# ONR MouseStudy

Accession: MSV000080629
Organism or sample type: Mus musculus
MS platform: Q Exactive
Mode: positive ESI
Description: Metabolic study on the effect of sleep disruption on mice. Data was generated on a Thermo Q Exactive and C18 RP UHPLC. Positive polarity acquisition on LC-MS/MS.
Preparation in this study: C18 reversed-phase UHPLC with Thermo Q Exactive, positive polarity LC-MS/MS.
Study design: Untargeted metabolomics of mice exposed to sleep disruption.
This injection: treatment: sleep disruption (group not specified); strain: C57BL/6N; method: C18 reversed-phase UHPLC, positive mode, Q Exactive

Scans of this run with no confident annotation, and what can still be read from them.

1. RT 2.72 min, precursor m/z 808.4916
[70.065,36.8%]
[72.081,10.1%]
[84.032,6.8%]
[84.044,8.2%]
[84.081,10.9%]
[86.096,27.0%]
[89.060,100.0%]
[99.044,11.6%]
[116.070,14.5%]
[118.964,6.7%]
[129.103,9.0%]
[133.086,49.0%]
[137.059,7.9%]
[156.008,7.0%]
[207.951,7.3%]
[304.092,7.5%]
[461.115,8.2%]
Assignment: Small ions: 129.103 C6H13N2O+, 116.070 C5H10NO2+, 89.060 C4H9O2+, 86.096 C5H12N+, 84.081 C5H10N+, 84.044 C4H6NO+, 72.081 C4H10N+, 70.065 C4H8N+. No formula scored well. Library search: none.

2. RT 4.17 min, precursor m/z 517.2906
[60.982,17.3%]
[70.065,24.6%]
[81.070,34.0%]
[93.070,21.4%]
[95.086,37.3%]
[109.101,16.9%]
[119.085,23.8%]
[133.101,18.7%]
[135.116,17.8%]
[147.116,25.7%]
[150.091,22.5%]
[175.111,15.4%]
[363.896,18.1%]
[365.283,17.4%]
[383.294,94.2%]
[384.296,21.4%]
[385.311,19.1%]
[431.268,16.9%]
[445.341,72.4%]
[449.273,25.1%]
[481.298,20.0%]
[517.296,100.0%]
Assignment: Small ions: 147.116 C11H15+, 135.116 C10H15+, 133.101 C10H13+, 119.085 C9H11+, 109.101 C8H13+, 95.086 C7H11+, 93.070 C7H9+, 81.070 C6H9+, 70.065 C4H8N+. No formula scored well. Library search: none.

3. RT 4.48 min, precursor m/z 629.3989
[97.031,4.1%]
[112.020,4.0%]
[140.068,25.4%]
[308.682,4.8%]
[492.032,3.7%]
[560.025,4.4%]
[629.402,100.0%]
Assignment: Ion formula probably C35H58NaO8+. This ion alone may not settle the call.

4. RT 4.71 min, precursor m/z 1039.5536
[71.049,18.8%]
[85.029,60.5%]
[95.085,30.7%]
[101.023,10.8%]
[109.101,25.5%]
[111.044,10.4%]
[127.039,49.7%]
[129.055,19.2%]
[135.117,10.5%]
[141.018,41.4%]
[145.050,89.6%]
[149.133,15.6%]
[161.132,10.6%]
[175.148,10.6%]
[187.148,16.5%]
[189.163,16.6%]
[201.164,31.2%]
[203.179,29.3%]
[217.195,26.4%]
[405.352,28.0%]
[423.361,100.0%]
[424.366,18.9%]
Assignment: Tentatively 3-Rha(1-2)Ara(1-2)GluA-22-DDMP Soyasaponenol B (NMR), CC1=C(O)C(=O)CC(OC2CC(C)(C)CC3C4=CCC5C6(C)CCC(OC7OC(C(=O)O)C(O)C(O)C7OC7OCC(O)C(O)C7OC7OC(C)C(O)C(O)C7O)C(C)(CO)C6CCC5(C)C4(C)CCC23C)O1 or a related isomer (C53H82O20, [M+H]+). This ion alone may not settle the call. Estimated probability 0.54.
Peak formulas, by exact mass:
423.361 C30H47O+
405.352 C30H45+
217.195 C16H25+
203.179 C15H23+
201.164 C15H21+
189.163 C14H21+
187.148 C14H19+
175.148 C13H19+
161.132 C12H17+
149.133 C11H17+
145.050 C6H9O4+
141.018 C6H5O4+
135.117 C10H15+
129.055 C6H9O3+
127.039 C6H7O3+
111.044 C6H7O2+
109.101 C8H13+
101.023 C4H5O3+
95.085 C7H11+
85.029 C4H5O2+
71.049 C4H7O+

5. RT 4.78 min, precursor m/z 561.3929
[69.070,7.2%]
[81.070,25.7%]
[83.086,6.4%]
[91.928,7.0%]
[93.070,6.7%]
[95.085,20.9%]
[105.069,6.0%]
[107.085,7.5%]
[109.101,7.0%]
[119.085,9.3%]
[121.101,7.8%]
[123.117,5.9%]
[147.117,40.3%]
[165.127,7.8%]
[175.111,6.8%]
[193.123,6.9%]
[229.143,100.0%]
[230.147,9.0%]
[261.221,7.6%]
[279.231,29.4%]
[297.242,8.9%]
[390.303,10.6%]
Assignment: Tentative formulas, best first: C37H53O4+ (88% of fragment height). Assuming C37H53O4+: main product ions: 297.242 C18H33O3+, 279.231 C18H31O2+, 261.221 C18H29O+, 229.143 C12H21O4+, 193.123 C12H17O2+, 175.111 C12H15O+, 165.127 C11H17O+, 147.117 C11H15+, 123.117 C9H15+, 121.101 C9H13+, 119.085 C9H11+, 109.101 C8H13+, 107.085 C8H11+, 105.069 C8H9+, 95.085 C7H11+, 93.070 C7H9+, 83.086 C6H11+, 81.070 C6H9+, 69.070 C5H9+. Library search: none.

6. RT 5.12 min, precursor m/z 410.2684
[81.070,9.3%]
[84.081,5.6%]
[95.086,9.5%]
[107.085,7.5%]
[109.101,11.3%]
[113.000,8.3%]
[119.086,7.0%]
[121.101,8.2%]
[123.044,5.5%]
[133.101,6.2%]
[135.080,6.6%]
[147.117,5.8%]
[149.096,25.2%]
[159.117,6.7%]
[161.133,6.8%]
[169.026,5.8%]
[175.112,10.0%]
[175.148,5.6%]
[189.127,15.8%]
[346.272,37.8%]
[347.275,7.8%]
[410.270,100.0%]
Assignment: Small ions: 161.133 C12H17+, 159.117 C12H15+, 147.117 C11H15+, 133.101 C10H13+, 121.101 C9H13+, 119.086 C9H11+, 109.101 C8H13+, 107.085 C8H11+, 95.086 C7H11+, 84.081 C5H10N+, 81.070 C6H9+. Tentative formulas, best first: C19H41NO6P+ (95% of fragment height). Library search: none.
